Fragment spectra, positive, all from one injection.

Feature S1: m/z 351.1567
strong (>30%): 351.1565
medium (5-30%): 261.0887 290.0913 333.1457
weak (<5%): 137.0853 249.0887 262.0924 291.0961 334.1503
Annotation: No annotation. tR 272 s.

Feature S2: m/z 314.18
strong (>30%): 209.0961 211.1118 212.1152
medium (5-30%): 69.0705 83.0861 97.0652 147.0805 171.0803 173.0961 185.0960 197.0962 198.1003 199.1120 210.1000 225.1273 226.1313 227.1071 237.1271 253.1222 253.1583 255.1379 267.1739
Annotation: By mass alone: 97.0652 C6H9O+, 83.0861 C6H11+, 69.0705 C5H9+. tR 273 s.

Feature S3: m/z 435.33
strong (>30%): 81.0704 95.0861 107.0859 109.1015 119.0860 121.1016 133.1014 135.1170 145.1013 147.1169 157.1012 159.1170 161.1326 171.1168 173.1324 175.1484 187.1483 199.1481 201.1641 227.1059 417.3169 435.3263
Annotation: By mass alone: 173.1324 C13H17+, 171.1168 C13H15+, 161.1326 C12H17+, 159.1170 C12H15+, 157.1012 C12H13+, 147.1169 C11H15+, 145.1013 C11H13+, 119.0860 C9H11+, 109.1015 C8H13+, 107.0859 C8H11+, 95.0861 C7H11+, 81.0704 C6H9+. tR 288 s.

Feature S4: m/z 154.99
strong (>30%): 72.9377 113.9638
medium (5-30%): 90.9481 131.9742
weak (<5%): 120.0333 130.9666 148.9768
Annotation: Reads as inorganic or metal-containing ion. tR 279 s.

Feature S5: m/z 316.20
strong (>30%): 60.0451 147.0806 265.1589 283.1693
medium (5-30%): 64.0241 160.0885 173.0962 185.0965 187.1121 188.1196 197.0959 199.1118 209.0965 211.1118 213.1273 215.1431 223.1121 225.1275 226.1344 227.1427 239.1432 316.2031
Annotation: By mass alone: 60.0451 C2H6NO+. tR 293 s.

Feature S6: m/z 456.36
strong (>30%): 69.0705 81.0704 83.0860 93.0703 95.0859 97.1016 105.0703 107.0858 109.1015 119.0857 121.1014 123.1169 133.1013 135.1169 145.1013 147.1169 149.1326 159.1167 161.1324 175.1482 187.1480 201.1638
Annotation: By mass alone: 161.1324 C12H17+, 159.1167 C12H15+, 149.1326 C11H17+, 147.1169 C11H15+, 145.1013 C11H13+, 119.0857 C9H11+, 109.1015 C8H13+, 107.0858 C8H11+, 105.0703 C8H9+, 97.1016 C7H13+, 95.0859 C7H11+, 93.0703 C7H9+, 83.0860 C6H11+, 81.0704 C6H9+, 69.0705 C5H9+. tR 272 s.

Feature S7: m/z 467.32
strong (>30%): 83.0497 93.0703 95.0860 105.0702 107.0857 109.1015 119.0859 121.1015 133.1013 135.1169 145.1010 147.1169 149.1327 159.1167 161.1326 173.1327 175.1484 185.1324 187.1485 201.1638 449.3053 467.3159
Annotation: By mass alone: 173.1327 C13H17+, 161.1326 C12H17+, 159.1167 C12H15+, 149.1327 C11H17+, 147.1169 C11H15+, 145.1010 C11H13+, 119.0859 C9H11+, 109.1015 C8H13+, 107.0857 C8H11+, 105.0702 C8H9+, 95.0860 C7H11+, 93.0703 C7H9+, 83.0497 C5H7O+. tR 287 s.

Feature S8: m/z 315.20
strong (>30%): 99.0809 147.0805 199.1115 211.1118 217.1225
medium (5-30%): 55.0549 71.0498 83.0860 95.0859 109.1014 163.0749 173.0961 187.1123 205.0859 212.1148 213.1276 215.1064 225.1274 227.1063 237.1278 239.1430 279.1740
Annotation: By mass alone: 109.1014 C8H13+, 99.0809 C6H11O+, 95.0859 C7H11+, 83.0860 C6H11+, 71.0498 C4H7O+, 55.0549 C4H7+. tR 269 s.

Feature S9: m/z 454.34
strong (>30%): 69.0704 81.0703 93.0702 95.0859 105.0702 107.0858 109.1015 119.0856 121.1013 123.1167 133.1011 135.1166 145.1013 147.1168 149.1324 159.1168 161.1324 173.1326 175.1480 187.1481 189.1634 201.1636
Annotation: Composition C30H45O3+; not identified further. What was isolated is the M+1 isotope of that ion. tR 277 s.

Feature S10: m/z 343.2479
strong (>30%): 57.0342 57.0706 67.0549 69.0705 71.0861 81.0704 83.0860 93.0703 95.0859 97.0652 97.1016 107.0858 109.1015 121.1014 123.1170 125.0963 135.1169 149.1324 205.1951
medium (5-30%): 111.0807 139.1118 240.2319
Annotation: By mass alone: 149.1324 C11H17+, 139.1118 C9H15O+, 125.0963 C8H13O+, 111.0807 C7H11O+, 109.1015 C8H13+, 107.0858 C8H11+, 97.1016 C7H13+, 97.0652 C6H9O+, 95.0859 C7H11+, 93.0703 C7H9+, 83.0860 C6H11+, 81.0704 C6H9+, 71.0861 C5H11+, 69.0705 C5H9+, 67.0549 C5H7+, 57.0706 C4H9+, 57.0342 C3H5O+. tR 284 s.

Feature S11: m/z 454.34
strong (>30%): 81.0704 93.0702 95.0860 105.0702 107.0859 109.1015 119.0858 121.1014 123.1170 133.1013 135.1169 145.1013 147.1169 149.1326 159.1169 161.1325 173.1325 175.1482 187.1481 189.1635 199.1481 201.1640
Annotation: Composition C30H45O3+; not identified further. What was isolated is the M+1 isotope of that ion. tR 288 s.

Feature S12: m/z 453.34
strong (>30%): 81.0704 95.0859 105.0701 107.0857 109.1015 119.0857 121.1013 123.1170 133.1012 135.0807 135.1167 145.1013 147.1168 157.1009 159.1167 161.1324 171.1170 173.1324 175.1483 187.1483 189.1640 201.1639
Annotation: By mass alone: 173.1324 C13H17+, 171.1170 C13H15+, 161.1324 C12H17+, 159.1167 C12H15+, 157.1009 C12H13+, 147.1168 C11H15+, 145.1013 C11H13+, 135.0807 C9H11O+, 119.0857 C9H11+, 109.1015 C8H13+, 107.0857 C8H11+, 105.0701 C8H9+, 95.0859 C7H11+, 81.0704 C6H9+. tR 281 s.

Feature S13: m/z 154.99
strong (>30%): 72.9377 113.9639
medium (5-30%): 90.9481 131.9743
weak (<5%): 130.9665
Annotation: Reads as inorganic or metal-containing ion. tR 275 s.

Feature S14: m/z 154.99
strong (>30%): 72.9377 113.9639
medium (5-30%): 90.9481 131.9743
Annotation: Reads as inorganic or metal-containing ion. tR 282 s.

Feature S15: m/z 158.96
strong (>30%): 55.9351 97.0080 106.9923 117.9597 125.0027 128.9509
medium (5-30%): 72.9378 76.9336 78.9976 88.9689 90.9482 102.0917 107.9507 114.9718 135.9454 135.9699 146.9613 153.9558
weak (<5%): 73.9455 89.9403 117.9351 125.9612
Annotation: Reads as calcium adduct ion (CaC4H2NO2Na+). tR 276 s.

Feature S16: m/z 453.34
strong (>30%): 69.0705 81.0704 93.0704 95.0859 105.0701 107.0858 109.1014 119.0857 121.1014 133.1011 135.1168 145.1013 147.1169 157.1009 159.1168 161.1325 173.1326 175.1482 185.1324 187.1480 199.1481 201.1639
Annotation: By mass alone: 173.1326 C13H17+, 161.1325 C12H17+, 159.1168 C12H15+, 157.1009 C12H13+, 147.1169 C11H15+, 145.1013 C11H13+, 119.0857 C9H11+, 109.1014 C8H13+, 107.0858 C8H11+, 105.0701 C8H9+, 95.0859 C7H11+, 93.0704 C7H9+, 81.0704 C6H9+, 69.0705 C5H9+. tR 277 s.

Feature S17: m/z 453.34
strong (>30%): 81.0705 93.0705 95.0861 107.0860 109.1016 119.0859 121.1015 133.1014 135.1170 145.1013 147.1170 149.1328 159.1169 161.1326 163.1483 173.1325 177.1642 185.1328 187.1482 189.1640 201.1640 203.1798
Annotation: By mass alone: 173.1325 C13H17+, 163.1483 C12H19+, 161.1326 C12H17+, 159.1169 C12H15+, 149.1328 C11H17+, 147.1170 C11H15+, 145.1013 C11H13+, 119.0859 C9H11+, 109.1016 C8H13+, 107.0860 C8H11+, 95.0861 C7H11+, 93.0705 C7H9+, 81.0705 C6H9+. tR 293 s.

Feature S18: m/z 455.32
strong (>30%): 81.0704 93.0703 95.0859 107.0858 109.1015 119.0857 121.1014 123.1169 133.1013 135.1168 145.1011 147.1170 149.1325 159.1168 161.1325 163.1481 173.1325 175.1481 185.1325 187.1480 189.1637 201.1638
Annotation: By mass alone: 173.1325 C13H17+, 163.1481 C12H19+, 161.1325 C12H17+, 159.1168 C12H15+, 149.1325 C11H17+, 147.1170 C11H15+, 145.1011 C11H13+, 119.0857 C9H11+, 109.1015 C8H13+, 107.0858 C8H11+, 95.0859 C7H11+, 93.0703 C7H9+, 81.0704 C6H9+. tR 281 s.

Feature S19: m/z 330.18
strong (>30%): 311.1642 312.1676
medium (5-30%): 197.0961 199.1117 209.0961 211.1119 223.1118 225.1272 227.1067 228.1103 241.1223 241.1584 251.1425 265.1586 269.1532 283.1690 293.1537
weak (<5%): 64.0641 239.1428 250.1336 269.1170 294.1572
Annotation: Ion formula probably C20H25O4+. What was isolated is the M+1 isotope of that ion. tR 268 s.

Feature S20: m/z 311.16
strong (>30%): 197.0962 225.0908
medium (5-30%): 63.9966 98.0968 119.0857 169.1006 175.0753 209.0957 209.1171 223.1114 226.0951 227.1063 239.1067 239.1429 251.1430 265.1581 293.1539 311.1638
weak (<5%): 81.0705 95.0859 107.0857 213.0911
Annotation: By mass alone: 119.0857 C9H11+, 98.0968 C6H12N+. tR 278 s.

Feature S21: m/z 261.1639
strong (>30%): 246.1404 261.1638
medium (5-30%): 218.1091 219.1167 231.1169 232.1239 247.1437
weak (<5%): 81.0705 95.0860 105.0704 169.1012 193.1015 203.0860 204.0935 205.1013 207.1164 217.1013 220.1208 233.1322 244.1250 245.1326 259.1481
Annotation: Unknown. tR 270 s.

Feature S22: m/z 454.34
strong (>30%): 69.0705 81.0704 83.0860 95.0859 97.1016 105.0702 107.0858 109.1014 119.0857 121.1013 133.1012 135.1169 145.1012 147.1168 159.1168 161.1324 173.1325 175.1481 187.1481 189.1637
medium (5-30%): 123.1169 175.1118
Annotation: Composition C30H45O3+; not identified further. Class: Prenol lipids. What was isolated is the M+1 isotope of that ion. tR 267 s.

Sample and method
Source: Euphorbiaceae
Instrument: Q-Exactive Plus
Preparation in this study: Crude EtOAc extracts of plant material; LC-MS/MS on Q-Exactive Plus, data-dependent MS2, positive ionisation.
Material: plant crude extract
Setting: New Caledonia
Method: Q-Exactive Plus, ddMS2, positive mode
Extract: ethyl acetate
Project: New Caledonian Euphorbiaceae part2
